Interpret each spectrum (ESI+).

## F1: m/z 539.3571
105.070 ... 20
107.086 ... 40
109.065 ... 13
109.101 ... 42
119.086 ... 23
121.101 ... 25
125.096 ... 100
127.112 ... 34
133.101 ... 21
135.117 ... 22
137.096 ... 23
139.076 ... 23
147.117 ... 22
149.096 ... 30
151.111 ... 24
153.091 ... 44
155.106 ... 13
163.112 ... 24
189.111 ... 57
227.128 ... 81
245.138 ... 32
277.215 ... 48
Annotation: Low-mass fragments fit 163.112 C11H15O+, 151.111 C10H15O+, 149.096 C10H13O+, 147.117 C11H15+, 139.076 C8H11O2+, 137.096 C9H13O+, 135.117 C10H15+, 133.101 C10H13+, 127.112 C8H15O+, 125.096 C8H13O+, 121.101 C9H13+, 119.086 C9H11+, 109.101 C8H13+, 109.065 C7H9O+, 107.086 C8H11+, 105.070 C8H9+. Observed at 269 s.

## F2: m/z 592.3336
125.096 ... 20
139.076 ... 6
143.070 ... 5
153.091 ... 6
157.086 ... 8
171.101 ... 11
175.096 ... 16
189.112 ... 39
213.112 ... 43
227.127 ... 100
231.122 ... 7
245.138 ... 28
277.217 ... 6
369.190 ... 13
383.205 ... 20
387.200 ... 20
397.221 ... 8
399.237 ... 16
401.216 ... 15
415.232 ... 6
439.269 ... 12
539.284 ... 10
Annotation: Low-mass fragments fit 157.086 C8H13O3+, 143.070 C7H11O3+, 139.076 C8H11O2+, 125.096 C8H13O+. Observed at 268 s.

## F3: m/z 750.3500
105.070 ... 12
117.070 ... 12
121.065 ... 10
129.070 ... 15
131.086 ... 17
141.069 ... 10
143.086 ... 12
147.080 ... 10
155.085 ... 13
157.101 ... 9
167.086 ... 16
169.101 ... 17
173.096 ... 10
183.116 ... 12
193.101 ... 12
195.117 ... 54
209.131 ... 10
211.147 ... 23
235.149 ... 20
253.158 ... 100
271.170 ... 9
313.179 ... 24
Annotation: Low-mass fragments fit 169.101 C13H13+, 157.101 C12H13+, 155.085 C12H11+, 143.086 C11H11+, 141.069 C11H9+, 131.086 C10H11+, 129.070 C10H9+, 121.065 C8H9O+, 117.070 C9H9+, 105.070 C8H9+. Observed at 270 s.

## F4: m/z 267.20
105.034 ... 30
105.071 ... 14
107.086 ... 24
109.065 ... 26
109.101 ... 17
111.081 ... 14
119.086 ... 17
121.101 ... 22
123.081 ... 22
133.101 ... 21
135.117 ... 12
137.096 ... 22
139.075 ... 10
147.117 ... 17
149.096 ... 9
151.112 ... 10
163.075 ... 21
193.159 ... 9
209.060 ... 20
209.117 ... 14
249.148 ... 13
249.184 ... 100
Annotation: Unknown. Observed at 262 s.

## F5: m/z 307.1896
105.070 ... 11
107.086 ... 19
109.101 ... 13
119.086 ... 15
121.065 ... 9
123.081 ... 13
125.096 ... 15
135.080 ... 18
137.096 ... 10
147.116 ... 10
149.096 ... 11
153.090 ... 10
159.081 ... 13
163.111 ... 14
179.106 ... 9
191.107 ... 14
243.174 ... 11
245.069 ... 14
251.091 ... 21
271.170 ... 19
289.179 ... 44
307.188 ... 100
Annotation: Low-mass fragments fit 149.096 C10H13O+, 147.116 C11H15+, 135.080 C9H11O+, 125.096 C8H13O+, 123.081 C8H11O+, 121.065 C8H9O+, 119.086 C9H11+, 109.101 C8H13+, 107.086 C8H11+, 105.070 C8H9+. Observed at 264 s.

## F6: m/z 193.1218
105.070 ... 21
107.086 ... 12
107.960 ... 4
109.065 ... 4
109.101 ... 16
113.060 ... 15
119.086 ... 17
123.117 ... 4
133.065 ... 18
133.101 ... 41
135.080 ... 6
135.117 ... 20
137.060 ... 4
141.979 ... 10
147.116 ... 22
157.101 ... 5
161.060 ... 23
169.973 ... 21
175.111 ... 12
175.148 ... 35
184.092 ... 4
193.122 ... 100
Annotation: Low-mass fragments fit 147.116 C11H15+, 135.117 C10H15+, 133.101 C10H13+, 123.117 C9H15+, 119.086 C9H11+, 113.060 C6H9O2+, 109.101 C8H13+, 109.065 C7H9O+, 107.086 C8H11+, 105.070 C8H9+. Observed at 267 s.

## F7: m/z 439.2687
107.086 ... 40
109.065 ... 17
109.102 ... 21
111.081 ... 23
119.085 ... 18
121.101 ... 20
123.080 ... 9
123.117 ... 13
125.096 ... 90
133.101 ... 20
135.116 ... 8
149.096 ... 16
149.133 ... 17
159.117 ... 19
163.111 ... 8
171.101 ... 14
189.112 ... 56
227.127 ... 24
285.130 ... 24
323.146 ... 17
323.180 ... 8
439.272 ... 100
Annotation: Low-mass fragments fit 159.117 C12H15+, 149.133 C11H17+, 149.096 C10H13O+, 135.116 C10H15+, 133.101 C10H13+, 125.096 C8H13O+, 123.117 C9H15+, 123.080 C8H11O+, 121.101 C9H13+, 119.085 C9H11+, 111.081 C7H11O+, 109.102 C8H13+, 109.065 C7H9O+, 107.086 C8H11+. Observed at 264 s.

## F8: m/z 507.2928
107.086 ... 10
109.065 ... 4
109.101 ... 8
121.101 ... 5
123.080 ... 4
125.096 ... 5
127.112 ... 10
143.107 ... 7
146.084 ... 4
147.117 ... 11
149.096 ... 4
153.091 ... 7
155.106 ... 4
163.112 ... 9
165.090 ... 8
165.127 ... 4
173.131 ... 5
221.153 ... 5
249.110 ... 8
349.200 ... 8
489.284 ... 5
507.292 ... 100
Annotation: Low-mass fragments fit 165.127 C11H17O+, 163.112 C11H15O+, 149.096 C10H13O+, 147.117 C11H15+, 143.107 C8H15O2+, 127.112 C8H15O+, 125.096 C8H13O+, 123.080 C8H11O+, 121.101 C9H13+, 109.101 C8H13+, 109.065 C7H9O+, 107.086 C8H11+. Observed at 265 s.

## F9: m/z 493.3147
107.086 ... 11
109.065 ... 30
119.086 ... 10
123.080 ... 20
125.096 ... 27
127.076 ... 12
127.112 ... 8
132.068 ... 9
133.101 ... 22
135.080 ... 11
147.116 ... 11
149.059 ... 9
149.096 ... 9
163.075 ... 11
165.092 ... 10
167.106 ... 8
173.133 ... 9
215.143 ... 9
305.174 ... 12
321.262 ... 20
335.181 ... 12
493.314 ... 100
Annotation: Low-mass fragments fit 173.133 C13H17+, 165.092 C10H13O2+, 147.116 C11H15+, 133.101 C10H13+, 127.112 C8H15O+, 127.076 C7H11O2+, 125.096 C8H13O+, 123.080 C8H11O+, 119.086 C9H11+, 109.065 C7H9O+, 107.086 C8H11+. Observed at 265 s.

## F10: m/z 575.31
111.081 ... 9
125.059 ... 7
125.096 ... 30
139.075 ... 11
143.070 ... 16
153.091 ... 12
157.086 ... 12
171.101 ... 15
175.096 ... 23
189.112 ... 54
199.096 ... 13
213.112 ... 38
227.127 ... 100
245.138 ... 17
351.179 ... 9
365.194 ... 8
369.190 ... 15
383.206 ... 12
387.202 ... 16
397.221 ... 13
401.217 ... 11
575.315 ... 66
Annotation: Low-mass fragments fit 157.086 C8H13O3+, 143.070 C7H11O3+, 125.096 C8H13O+, 111.081 C7H11O+. Observed at 269 s.

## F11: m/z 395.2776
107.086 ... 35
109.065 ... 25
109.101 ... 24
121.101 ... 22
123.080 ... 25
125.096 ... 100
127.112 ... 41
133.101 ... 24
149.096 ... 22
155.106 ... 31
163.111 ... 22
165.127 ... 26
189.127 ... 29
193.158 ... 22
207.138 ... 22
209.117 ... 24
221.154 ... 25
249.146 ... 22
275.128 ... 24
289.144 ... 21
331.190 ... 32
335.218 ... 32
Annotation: Low-mass fragments fit 165.127 C11H17O+, 149.096 C10H13O+, 133.101 C10H13+, 127.112 C8H15O+, 125.096 C8H13O+, 123.080 C8H11O+, 121.101 C9H13+, 109.101 C8H13+, 109.065 C7H9O+, 107.086 C8H11+. Observed at 262 s.

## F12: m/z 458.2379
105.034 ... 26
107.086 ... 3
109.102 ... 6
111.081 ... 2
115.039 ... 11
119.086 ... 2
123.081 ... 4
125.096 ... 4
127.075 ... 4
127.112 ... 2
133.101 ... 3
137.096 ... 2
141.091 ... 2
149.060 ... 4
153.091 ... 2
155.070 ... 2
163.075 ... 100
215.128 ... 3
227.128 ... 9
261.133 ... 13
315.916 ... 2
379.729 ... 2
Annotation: Low-mass fragments fit 115.039 C5H7O3+, 109.102 C8H13+. Observed at 264 s.

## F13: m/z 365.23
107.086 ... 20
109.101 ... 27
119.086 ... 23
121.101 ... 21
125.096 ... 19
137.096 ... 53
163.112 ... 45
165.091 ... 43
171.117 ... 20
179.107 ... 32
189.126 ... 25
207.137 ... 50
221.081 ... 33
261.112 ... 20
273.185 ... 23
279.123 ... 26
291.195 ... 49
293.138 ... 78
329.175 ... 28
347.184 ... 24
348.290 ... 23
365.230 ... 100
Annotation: Low-mass fragments fit 171.117 C13H15+, 163.112 C11H15O+, 137.096 C9H13O+, 125.096 C8H13O+, 121.101 C9H13+, 119.086 C9H11+, 109.101 C8H13+, 107.086 C8H11+. Observed at 265 s.

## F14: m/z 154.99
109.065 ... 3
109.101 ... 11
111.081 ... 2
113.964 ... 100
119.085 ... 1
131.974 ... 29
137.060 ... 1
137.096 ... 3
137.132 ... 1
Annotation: Reads as inorganic or metal-containing ion. Estimated probability 0.80. Observed at 262 s.

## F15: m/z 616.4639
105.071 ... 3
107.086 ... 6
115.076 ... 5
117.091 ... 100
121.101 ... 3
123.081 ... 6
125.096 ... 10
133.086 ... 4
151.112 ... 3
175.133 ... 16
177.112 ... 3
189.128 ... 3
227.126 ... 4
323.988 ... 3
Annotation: Low-mass fragments fit 125.096 C8H13O+, 123.081 C8H11O+, 117.091 C6H13O2+, 107.086 C8H11+. Observed at 268 s.

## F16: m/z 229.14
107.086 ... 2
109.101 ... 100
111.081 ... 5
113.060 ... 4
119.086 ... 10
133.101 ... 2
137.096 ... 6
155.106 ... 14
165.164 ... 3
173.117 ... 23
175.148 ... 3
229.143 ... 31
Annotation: Low-mass fragments fit 155.106 C9H15O2+. Observed at 265 s.

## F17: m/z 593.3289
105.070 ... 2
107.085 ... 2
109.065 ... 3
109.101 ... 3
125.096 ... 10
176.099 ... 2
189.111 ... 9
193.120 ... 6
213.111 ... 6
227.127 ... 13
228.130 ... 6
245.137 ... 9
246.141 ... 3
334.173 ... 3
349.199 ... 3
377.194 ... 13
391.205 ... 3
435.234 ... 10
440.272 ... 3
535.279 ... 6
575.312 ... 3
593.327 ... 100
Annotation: Low-mass fragments fit 125.096 C8H13O+, 109.101 C8H13+, 109.065 C7H9O+, 107.085 C8H11+, 105.070 C8H9+. Observed at 265 s.

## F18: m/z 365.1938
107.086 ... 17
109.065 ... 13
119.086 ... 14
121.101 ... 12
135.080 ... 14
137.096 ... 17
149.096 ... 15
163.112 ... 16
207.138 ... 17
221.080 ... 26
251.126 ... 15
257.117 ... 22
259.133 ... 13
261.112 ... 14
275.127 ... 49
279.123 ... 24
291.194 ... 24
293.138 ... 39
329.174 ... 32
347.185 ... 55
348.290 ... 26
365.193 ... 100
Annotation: Low-mass fragments fit 163.112 C11H15O+, 149.096 C10H13O+, 137.096 C9H13O+, 135.080 C9H11O+, 121.101 C9H13+, 119.086 C9H11+, 109.065 C7H9O+, 107.086 C8H11+. Observed at 261 s.

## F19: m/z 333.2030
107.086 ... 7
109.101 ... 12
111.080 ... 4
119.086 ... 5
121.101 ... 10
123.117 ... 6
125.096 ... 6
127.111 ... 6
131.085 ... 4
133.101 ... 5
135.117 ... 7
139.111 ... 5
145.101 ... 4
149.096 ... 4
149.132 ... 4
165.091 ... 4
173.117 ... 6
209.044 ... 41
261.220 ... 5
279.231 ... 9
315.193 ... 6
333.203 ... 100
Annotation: Low-mass fragments fit 149.132 C11H17+, 135.117 C10H15+, 133.101 C10H13+, 131.085 C10H11+, 127.111 C8H15O+, 125.096 C8H13O+, 123.117 C9H15+, 121.101 C9H13+, 119.086 C9H11+, 111.080 C7H11O+, 109.101 C8H13+, 107.086 C8H11+. Observed at 262 s.

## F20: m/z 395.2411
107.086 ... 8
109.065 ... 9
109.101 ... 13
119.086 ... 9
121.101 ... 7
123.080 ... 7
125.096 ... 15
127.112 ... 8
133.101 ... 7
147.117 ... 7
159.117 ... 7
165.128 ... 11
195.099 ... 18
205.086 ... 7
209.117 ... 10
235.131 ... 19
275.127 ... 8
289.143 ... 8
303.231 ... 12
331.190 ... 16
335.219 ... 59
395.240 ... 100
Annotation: Low-mass fragments fit 165.128 C11H17O+, 159.117 C12H15+, 147.117 C11H15+, 133.101 C10H13+, 127.112 C8H15O+, 125.096 C8H13O+, 123.080 C8H11O+, 121.101 C9H13+, 119.086 C9H11+, 109.101 C8H13+, 109.065 C7H9O+, 107.086 C8H11+. Observed at 266 s.

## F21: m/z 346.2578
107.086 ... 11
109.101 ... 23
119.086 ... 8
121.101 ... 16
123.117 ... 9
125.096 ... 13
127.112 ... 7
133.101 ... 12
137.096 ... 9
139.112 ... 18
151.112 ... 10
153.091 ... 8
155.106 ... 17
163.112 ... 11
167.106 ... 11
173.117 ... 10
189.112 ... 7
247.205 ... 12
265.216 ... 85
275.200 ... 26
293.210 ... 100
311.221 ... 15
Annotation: Low-mass fragments fit 173.117 C9H17O3+, 139.112 C9H15O+, 137.096 C9H13O+, 133.101 C10H13+, 127.112 C8H15O+, 125.096 C8H13O+, 123.117 C9H15+, 121.101 C9H13+, 119.086 C9H11+, 109.101 C8H13+, 107.086 C8H11+. Observed at 267 s.

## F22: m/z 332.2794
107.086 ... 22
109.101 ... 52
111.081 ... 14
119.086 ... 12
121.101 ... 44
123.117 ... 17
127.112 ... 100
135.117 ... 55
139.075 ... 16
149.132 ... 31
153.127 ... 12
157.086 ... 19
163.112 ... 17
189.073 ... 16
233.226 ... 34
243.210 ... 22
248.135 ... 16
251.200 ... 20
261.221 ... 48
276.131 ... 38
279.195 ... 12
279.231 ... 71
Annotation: Low-mass fragments fit 127.112 C8H15O+, 123.117 C9H15+, 121.101 C9H13+, 119.086 C9H11+, 111.081 C7H11O+, 109.101 C8H13+, 107.086 C8H11+. Observed at 269 s.

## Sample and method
The study covers: Homo sapiens, Felis catus
Acquired on: qExactive
Extract: 70% methanol swab extract
Method: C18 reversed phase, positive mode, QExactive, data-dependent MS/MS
Data set: Fermentation Festival Samples GNPS
Repository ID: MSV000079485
